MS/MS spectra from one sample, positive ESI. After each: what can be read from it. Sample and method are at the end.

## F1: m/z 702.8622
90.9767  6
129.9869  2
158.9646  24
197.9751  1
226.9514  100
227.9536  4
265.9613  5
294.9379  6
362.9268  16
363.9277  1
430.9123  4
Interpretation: Probably not a sample metabolite as such: salt cluster ion, C7H14O21P2Na9+. Estimated probability 0.82. It comes off at 11.5 min.

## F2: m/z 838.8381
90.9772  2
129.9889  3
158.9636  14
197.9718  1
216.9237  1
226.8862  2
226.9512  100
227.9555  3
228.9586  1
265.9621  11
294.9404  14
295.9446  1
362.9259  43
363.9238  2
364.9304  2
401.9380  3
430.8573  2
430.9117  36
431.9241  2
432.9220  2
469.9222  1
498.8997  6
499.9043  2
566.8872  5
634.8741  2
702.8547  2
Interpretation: Probably not a sample metabolite as such: salt cluster ion, C9H8O17F12P2Na7+. Estimated probability 0.76. It comes off at 11.6 min.

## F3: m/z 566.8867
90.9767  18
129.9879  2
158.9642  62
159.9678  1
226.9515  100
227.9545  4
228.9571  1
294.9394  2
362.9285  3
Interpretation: Likely inorganic or metal-containing ion. Estimated probability 0.80. It comes off at 11.7 min.

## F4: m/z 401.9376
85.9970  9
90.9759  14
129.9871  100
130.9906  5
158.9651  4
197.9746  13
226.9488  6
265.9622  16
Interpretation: Likely inorganic or metal-containing ion. Estimated probability 0.80. It comes off at 11.6 min.

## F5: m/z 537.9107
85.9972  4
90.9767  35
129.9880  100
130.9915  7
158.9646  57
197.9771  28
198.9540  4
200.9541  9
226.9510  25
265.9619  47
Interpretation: Likely inorganic or metal-containing ion. Estimated probability 0.80. It comes off at 11.3 min.

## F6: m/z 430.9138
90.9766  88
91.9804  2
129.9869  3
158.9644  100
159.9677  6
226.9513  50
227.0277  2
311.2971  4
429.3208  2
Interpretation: Likely inorganic or metal-containing ion. Estimated probability 0.80. It comes off at 11.3 min.

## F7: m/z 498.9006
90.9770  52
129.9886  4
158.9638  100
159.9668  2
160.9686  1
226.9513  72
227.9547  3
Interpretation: Probably not a sample metabolite as such: salt cluster ion, C7H3O10F6Na6+. Estimated probability 0.96. It comes off at 11.5 min.

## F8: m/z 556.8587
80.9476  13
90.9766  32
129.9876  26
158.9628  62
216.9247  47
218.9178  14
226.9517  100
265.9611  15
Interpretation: Likely inorganic or metal-containing ion. Estimated probability 0.80. It comes off at 11.5 min.

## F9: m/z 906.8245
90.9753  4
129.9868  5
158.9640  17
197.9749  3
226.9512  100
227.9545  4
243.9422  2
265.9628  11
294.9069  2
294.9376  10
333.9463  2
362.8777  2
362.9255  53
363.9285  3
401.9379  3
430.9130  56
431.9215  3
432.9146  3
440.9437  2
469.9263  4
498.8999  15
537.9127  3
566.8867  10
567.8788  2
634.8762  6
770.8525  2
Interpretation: Probably not a sample metabolite as such: salt cluster ion, C13H13O26Na14+. Estimated probability 0.90. It comes off at 11.6 min.

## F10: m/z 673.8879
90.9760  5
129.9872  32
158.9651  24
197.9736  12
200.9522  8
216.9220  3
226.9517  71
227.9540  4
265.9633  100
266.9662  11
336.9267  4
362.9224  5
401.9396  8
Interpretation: Likely inorganic or metal-containing ion. Estimated probability 0.80. It comes off at 11.3 min.

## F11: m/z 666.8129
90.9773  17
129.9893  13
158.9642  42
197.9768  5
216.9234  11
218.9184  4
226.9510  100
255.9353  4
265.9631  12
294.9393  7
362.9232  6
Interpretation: Likely inorganic or metal-containing ion. Estimated probability 0.80. It comes off at 11.3 min.

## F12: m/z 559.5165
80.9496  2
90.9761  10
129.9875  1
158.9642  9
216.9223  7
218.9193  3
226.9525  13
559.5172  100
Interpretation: Likely inorganic or metal-containing ion. Estimated probability 0.80. It comes off at 11.4 min.

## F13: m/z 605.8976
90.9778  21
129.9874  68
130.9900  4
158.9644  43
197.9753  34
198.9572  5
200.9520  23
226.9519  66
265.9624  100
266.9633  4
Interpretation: Likely inorganic or metal-containing ion. Estimated probability 0.80. It comes off at 11.5 min.

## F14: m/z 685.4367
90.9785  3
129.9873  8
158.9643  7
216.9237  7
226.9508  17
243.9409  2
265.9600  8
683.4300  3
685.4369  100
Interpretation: Composition C42H63NaO4P+; not identified further. This ion alone may not settle the call. It comes off at 11.4 min.

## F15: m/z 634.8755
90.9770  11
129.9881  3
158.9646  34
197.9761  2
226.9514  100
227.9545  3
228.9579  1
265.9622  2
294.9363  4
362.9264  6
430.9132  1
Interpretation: Likely inorganic or metal-containing ion. Estimated probability 0.80. It comes off at 11.4 min.

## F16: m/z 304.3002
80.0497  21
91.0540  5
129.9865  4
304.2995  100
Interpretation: Ion formula probably C21H38N+. Estimated probability 0.79. It comes off at 11.5 min.
Peaks:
- m/z 80.0497 C5H6N+
- m/z 91.0540 C7H7+
- m/z 304.2995 C21H38N+ precursor

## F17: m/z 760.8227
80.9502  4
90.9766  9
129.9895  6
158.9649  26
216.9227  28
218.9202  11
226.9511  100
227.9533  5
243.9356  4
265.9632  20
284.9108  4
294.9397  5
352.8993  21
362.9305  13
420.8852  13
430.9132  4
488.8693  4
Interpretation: Probably not a sample metabolite as such: salt cluster ion, C10H10O20ClNa12+. Estimated probability 0.74. It comes off at 11.1 min.

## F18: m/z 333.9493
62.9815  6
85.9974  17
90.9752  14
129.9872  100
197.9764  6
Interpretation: Likely inorganic or metal-containing ion. Estimated probability 0.80. It comes off at 11.7 min.

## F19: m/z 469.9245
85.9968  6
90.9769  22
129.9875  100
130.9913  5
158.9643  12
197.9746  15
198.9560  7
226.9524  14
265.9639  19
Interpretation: Likely inorganic or metal-containing ion. Estimated probability 0.80. It comes off at 11.3 min.

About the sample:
Mass spectrometer: impact
Run details: method: C18 reverse phase, positive ESI, Bruker Maxis Impact; run type: blank
Title: SEED Grants - - Fecal
